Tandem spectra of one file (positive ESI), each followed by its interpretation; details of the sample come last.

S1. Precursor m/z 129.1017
70.0648:58 C4H8N+|72.0804:100 C4H10N+|106.0626:54|129.1015:80 precursor
Annotation?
Ion C6H13N2O+, likely [M+H]+ of C6H12N2O; structure open. (p = 0.76). Observed at 458 s. CE 35.
Candidates for C6H12N2O [M+H]+, with the chance of each: DMPU, CN1CCCN(C)C1=O: 0.11 | none of these: 0.89

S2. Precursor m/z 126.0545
53.0383:6 C4H5+|54.0336:3 C3H4N+|55.0538:2 C4H7+|56.0492:4 C3H6N+|56.9644:5|57.0332:2 C3H5O+|58.0647:1|59.8934:2|70.0648:5 C4H8N+|71.0123:6 C3H3O2+|80.0490:5 C5H6N+|81.0330:5 C5H5O+|84.9592:11|102.9697:3|108.0438:7 C6H6NO+|109.0279:3 C6H5O2+|114.9977:1|126.0543:100 precursor
Best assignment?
Ion C6H8NO2+, likely [M+H]+ of C6H7NO2; structure open. (p = 0.79). Observed at 460 s. CE 35.
Candidates for C6H7NO2 [M+H]+, with the chance of each: 7-methyl-4H-1,4-oxazepin-5-one, CC1=CC(=O)NC=CO1: 0.09 | 2-methyl-4H-1,4-oxazepin-5-one, CC1=CNC(=O)C=CO1: 0.06 | Cc1occc(=O)c1N (in silico): 0.04 | 2-methyl-1,4-oxazepin-6-ol, CC1=CN=CC(O)=CO1: 0.03 | Cc1c(N)occc1=O (in silico): 0.03 | none of these: 0.75

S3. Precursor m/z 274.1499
68.0491:12 C4H6N+|70.0647:21 C4H8N+|86.0595:100 C4H8NO+|88.0756:7 C4H10NO+|104.0699:9 C4H10NO2+|106.9980:7|143.0809:20 C6H11N2O2+|161.0910:14 C6H13N2O3+|171.0755:20 C7H11N2O3+|172.1071:12 C7H14N3O2+|268.1171:8|274.1502:26 precursor
What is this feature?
Best ion formula, uncertain: C10H20N5O4+. (p = 0.82) The spectrum may be mixed. Observed at 458 s. CE 35.

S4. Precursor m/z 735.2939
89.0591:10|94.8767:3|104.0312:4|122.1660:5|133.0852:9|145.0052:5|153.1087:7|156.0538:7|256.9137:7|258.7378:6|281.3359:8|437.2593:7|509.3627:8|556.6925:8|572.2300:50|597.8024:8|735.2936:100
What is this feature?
Not annotated. Observed at 458 s. CE 35.

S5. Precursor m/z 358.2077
70.0647:100 C4H8N+|86.0595:8 C4H8NO+|114.0543:21 C5H8NO2+|115.0860:100 C5H11N2O+|142.0492:18 C6H8NO3+|171.0756:7 C7H11N2O3+|181.0598:10 C8H9N2O3+|199.0707:7 C8H11N2O4+|268.1279:8 C12H18N3O4+|295.1389:34 C13H19N4O4+|296.1228:19|313.1497:25 C13H21N4O5+
What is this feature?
Best ion formula, uncertain: C15H28N5O5+. This scan alone may not settle the call. (p = 0.70). Observed at 460 s. CE 35.

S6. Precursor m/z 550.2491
84.0438:5 C4H6NO+|86.0960:6 C5H12N+|89.0592:21 C4H9O2+|133.0853:11 C6H13O3+|136.0750:100 C8H10NO+|137.0784:47|138.0802:5|165.9540:4|179.9627:4|197.1277:4 C10H17N2O2+|199.1240:4|201.0509:4|205.0959:4 C11H13N2O2+|221.1381:4|223.1067:18 C11H15N2O3+|224.1104:16|225.1127:10 C13H13N4+|239.1018:13 C11H15N2O4+|240.1048:13|241.1065:6|252.1051:4|314.1592:4|367.3199:5|429.2114:6 C22H29N4O5+|431.2197:12|449.2282:8|459.2124:12|477.2254:5
Which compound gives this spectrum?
Ion C25H36N5O9+, likely [M+H]+ of C25H35N5O9; structure open. This scan alone may not settle the call. (p = 0.85). Observed at 461 s. CE 35.

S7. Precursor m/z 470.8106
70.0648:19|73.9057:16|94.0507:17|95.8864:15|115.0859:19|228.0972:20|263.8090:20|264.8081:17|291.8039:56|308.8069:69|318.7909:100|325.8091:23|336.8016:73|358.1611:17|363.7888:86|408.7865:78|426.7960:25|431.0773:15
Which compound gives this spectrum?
Reads as inorganic or metal-containing ion. (p = 0.80). Observed at 460 s. CE 35.

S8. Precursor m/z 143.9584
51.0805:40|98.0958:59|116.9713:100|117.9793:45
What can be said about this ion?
Reads as inorganic or metal-containing ion. This scan alone may not settle the call. (p = 0.78). Observed at 457 s. CE 35.

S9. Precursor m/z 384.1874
70.0647:100 C4H8N+|82.0814:2|86.0596:3|109.8480:2|114.0543:9 C5H8NO2+|117.0903:3|141.1016:6 C7H13N2O+|142.0492:9 C6H8NO3+|169.0964:5 C8H13N2O2+|171.0754:4 C7H11N2O3+|181.0598:8 C8H9N2O3+|186.1228:8 C8H16N3O2+|199.0703:6 C8H11N2O4+|268.1282:10 C12H18N3O4+|296.1230:47 C13H18N3O5+|339.1656:3|366.1765:9 C16H24N5O5+|367.1614:6
Identity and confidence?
Ion C16H26N5O6+, likely [M+H]+ of C16H25N5O6; structure open. (p = 0.82). Observed at 460 s. CE 35.
Candidates for C16H25N5O6 [M+H]+, with the chance of each: CC(NC(=O)C1CCCN1C(=O)CNC(=O)C1CC(O)CN1C=O)C(N)=O (in silico): 0.19 | none of these: 0.81

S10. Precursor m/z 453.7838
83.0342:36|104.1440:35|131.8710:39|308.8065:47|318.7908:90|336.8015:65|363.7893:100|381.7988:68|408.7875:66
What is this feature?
Reads as inorganic or metal-containing ion. (p = 0.65). Observed at 459 s. CE 35.

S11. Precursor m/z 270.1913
60.9940:26|70.0646:46 C4H8N+|93.0786:28|112.0751:100 C6H10NO+|262.8828:32|270.1913:86 precursor
Best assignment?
Ion C12H24N5O2+, likely [M+H]+ of C12H23N5O2; structure open. This scan alone may not settle the call. (p = 0.81). Observed at 461 s. CE 35.

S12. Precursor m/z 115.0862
70.0647:100 C4H8N+|115.0861:5 precursor
Which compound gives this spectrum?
Ion C5H11N2O+, likely [M+H]+ of C5H10N2O; structure open. This scan alone may not settle the call. (p = 0.72). Observed at 461 s. CE 35.
Candidates for C5H10N2O [M+H]+, with the chance of each: prolinamide, NC(=O)C1CCCN1: 0.26 | 3-aminopiperidin-2-one, NC1CCCNC1=O: 0.03 | none of these: 0.71

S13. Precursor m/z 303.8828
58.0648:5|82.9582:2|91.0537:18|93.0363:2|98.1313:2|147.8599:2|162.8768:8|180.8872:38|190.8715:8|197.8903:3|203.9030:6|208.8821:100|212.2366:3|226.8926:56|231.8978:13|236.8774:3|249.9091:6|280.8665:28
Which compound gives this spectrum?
Reads as inorganic or metal-containing ion. (p = 0.80). Observed at 460 s. CE 35.

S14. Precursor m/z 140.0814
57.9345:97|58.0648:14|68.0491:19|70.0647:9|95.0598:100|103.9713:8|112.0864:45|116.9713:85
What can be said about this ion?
Ion C6H10N3O+, likely [M+H]+ of C6H9N3O; structure open. The spectrum may be mixed. Observed at 460 s. CE 35.

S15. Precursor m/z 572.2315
73.0280:7 C3H5O2+|87.0437:8 C4H7O2+|89.0592:33 C4H9O2+|105.8547:5|117.0906:7 C6H13O2+|128.1159:5|133.0852:20 C6H13O3+|177.1113:12 C8H17O4+|196.1187:5 C8H14N5O+|221.1378:6|223.9663:6|305.8635:5|318.7000:5|429.8535:5|469.2063:11 C24H29N4O6+|497.1985:6 C23H30N4NaO7+|572.2308:100 precursor
Best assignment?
Ion C25H35N5NaO9+, likely [M+Na]+ of C25H35N5O9; structure open. This scan alone may not settle the call. (p = 0.84) The spectrum may be mixed. Observed at 459 s. CE 35.

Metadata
Organism: Homo sapiens
MS platform: Obitrap ID-X Tribrid
Study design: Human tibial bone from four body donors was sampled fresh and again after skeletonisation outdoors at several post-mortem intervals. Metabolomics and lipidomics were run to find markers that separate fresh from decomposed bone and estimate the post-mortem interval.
Sample: decomposition stage: Fresh; time: 2-10 days (fresh, pre-placement); material: tibial bone; method: HILIC, positive ESI, metabolomics; clinical group: deceased body donor
Title: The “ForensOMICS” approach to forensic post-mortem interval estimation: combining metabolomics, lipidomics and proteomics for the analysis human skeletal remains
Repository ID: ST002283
